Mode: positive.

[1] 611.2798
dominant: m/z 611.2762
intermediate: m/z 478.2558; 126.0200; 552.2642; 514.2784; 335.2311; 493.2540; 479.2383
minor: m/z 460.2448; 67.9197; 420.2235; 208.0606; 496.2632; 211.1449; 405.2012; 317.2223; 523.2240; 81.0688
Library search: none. No formula scored well. Precursor loses C5H8O4 to 479.2383. tR 6.7 min.

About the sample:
Organism or sample type: Mus musculus
Instrument: Q Exactive
Method: Q Exactive
Strain: C57BL/6J
Material: feces
Data set: Hyperglycemic Gut Antibiotic Resilience
MassIVE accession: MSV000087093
